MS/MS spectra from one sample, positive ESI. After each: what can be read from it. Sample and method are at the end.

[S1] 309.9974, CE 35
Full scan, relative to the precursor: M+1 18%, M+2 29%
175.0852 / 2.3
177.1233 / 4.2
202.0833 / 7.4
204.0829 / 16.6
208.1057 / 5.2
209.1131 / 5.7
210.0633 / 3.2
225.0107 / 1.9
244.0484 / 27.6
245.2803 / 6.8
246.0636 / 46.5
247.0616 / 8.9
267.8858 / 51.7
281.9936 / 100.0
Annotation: Reads as inorganic or metal-containing ion. This scan alone may not settle the call. Retention 0.2 min.

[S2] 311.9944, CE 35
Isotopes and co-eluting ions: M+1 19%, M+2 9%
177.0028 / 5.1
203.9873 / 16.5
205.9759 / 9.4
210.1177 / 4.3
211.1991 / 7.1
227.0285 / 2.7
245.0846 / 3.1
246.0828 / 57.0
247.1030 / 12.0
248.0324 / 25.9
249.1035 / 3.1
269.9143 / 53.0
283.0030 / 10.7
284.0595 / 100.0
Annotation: Reads as inorganic or metal-containing ion. This scan alone may not settle the call. Retention 0.2 min.

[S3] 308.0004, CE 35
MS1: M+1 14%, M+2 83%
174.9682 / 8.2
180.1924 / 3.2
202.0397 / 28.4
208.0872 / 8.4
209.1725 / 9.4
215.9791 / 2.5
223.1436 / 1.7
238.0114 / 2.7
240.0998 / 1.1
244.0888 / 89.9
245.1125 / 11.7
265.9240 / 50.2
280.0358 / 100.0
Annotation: Reads as inorganic or metal-containing ion. This scan alone may not settle the call. Retention 0.2 min.

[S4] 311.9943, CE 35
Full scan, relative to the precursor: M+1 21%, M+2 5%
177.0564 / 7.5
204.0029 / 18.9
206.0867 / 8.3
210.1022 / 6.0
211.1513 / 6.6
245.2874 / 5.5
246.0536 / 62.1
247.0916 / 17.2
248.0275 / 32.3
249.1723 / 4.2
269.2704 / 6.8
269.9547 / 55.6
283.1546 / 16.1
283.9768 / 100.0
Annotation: Reads as inorganic or metal-containing ion. This scan alone may not settle the call. Retention 0.2 min.

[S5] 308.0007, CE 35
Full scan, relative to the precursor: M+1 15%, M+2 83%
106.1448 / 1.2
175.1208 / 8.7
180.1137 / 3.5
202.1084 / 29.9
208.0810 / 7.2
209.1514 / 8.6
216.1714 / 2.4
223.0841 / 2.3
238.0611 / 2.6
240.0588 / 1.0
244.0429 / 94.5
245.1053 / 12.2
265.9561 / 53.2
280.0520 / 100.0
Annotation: Reads as inorganic or metal-containing ion. This scan alone may not settle the call. Retention 0.2 min.

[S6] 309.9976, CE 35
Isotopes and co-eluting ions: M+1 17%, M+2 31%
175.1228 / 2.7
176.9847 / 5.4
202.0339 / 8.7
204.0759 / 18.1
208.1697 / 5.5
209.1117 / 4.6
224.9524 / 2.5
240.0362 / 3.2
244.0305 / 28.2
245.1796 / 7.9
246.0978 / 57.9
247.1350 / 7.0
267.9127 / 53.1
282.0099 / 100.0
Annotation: Reads as inorganic or metal-containing ion. This scan alone may not settle the call. Retention 0.2 min.

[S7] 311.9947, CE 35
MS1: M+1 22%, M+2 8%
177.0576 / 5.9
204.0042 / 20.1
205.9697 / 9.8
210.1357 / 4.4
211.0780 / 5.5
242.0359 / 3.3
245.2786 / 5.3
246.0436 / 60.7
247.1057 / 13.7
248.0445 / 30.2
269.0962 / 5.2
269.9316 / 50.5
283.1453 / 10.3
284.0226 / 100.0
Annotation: Reads as inorganic or metal-containing ion. This scan alone may not settle the call. Retention 0.3 min.

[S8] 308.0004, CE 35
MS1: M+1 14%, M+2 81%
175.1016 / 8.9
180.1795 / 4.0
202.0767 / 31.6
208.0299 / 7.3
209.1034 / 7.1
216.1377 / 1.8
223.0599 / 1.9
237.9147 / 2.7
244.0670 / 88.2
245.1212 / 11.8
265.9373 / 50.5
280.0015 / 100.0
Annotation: Reads as inorganic or metal-containing ion. This scan alone may not settle the call. Retention 0.3 min.

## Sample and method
Organism listed for the study: Brassica oleracea var. capitata
MS platform: LTQ-FT (Thermo Fisher Scientific)
This injection: tissue: leaf; organism: Brassica oleracea var. capitata; cultivar: Teruyoshi
Project: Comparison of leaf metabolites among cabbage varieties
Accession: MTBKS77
